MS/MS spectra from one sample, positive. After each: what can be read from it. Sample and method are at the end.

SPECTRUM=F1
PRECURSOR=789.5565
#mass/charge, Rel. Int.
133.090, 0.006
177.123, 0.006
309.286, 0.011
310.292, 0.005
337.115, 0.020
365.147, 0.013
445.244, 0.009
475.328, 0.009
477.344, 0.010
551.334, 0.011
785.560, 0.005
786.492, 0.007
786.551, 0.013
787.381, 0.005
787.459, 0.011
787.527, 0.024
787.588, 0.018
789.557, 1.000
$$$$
Ion formula probably C48H78NaO7+. This scan alone may not settle the call. tR 504 s.

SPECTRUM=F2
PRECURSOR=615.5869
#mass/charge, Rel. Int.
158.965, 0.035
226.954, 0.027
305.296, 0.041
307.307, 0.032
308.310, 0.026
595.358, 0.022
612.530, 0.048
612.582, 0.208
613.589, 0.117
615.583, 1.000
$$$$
Likely inorganic or metal-containing ion. This scan alone may not settle the call. tR 709 s.

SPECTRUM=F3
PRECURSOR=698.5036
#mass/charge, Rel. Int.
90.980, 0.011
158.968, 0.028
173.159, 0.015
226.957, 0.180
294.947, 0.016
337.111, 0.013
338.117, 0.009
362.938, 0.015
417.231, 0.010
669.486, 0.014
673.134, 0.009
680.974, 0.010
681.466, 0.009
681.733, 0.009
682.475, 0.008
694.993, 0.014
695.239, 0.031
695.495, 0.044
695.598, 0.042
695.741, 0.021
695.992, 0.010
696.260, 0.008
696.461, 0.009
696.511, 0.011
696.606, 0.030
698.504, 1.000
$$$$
Likely inorganic or metal-containing ion. tR 621 s.

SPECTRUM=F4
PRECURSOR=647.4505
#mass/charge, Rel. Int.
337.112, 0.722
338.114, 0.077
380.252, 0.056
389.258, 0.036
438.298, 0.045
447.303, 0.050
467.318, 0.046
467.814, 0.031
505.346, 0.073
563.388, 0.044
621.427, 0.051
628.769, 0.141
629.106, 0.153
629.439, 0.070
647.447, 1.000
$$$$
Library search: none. Ranked ion formulas (unconfirmed): C38H64O6P+ 0.09. tR 655 s.

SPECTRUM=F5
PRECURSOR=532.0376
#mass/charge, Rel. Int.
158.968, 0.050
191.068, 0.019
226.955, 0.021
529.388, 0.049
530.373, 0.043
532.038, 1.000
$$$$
Likely inorganic or metal-containing ion. This scan alone may not settle the call. tR 578 s.

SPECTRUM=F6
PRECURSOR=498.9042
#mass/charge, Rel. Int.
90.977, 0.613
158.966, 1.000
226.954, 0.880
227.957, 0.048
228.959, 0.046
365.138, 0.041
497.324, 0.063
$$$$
Probably not a sample metabolite as such: salt cluster ion, C7H3O10F6Na6+. tR 707 s.

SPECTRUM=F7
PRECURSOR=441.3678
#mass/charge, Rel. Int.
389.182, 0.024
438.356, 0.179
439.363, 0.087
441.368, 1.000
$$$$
Ion formula probably C30H49O2+. This scan alone may not settle the call. tR 531 s.

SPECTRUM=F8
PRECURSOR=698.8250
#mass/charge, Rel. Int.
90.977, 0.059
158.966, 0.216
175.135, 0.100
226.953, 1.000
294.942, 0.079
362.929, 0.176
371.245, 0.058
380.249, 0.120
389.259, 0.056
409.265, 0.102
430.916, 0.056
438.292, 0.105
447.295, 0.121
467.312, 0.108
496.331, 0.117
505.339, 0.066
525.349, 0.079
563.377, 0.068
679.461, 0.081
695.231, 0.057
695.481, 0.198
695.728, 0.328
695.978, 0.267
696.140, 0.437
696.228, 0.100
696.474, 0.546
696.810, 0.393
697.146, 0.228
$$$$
Likely inorganic or metal-containing ion. This scan alone may not settle the call. tR 712 s.

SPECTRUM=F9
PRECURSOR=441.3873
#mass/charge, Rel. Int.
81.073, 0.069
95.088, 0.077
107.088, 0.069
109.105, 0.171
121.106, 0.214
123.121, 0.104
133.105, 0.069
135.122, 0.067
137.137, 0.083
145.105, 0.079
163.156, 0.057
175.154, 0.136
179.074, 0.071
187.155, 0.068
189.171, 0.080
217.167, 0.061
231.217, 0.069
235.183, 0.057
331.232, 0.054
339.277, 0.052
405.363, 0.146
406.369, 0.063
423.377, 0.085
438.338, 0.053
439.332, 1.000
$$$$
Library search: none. No formula scored well. Mass differences fit 2 H2O to 405.363. Fragments with one fitting formula: 163.156 C6H19N4O+. tR 502 s.

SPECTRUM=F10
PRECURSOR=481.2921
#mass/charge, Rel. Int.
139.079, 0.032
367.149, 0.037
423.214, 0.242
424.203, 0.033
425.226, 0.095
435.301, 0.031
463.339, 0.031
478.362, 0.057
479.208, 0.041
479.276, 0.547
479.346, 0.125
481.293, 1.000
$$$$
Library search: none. Ranked ion formulas (unconfirmed): C23H46O8P+ 0.25. Mass differences fit C4H8 to 425.226. tR 495 s.

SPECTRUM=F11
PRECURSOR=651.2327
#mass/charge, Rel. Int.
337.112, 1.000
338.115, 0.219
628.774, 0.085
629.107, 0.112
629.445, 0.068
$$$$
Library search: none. Ranked ion formulas (unconfirmed): C31H39O15+ 0.17. tR 637 s.

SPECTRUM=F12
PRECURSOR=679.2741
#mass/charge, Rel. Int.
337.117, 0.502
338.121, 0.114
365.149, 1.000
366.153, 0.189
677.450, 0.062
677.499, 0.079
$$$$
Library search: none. Ranked ion formulas (unconfirmed): C37H43O12+ 0.15. tR 489 s.

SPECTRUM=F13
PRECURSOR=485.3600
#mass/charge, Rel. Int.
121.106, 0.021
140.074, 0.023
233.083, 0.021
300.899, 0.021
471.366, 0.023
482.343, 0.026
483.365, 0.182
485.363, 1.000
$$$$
Ion formula probably C29H50NaO4+. This ion alone may not settle the call. tR 489 s.

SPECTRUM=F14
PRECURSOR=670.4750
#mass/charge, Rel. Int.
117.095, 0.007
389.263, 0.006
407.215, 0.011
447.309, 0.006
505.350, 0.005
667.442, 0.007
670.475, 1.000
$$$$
Ion formula probably C35H70NNaO7P+. This ion alone may not settle the call. tR 529 s.

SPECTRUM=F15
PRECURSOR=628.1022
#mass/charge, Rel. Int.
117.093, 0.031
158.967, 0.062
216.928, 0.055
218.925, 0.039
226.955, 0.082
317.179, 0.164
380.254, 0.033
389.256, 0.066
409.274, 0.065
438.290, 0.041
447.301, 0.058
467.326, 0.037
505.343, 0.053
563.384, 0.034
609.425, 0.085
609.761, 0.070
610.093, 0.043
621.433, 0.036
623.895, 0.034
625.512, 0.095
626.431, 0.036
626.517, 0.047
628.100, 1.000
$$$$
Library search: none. No formula scored well. Mass differences fit H2O to 610.093. Fragments with one fitting formula: 117.093 C6H13O2+. tR 640 s.

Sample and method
Source: Homo sapiens
Mass spectrometer: impact
Study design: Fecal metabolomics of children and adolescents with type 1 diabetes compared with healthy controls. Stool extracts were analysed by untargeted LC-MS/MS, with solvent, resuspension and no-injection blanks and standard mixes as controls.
Extract: methanol-water (1:1)
Method: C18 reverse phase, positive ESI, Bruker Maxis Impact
Material: feces
Clinical group: type 1 diabetes
Dataset: SEED Grants - - Fecal
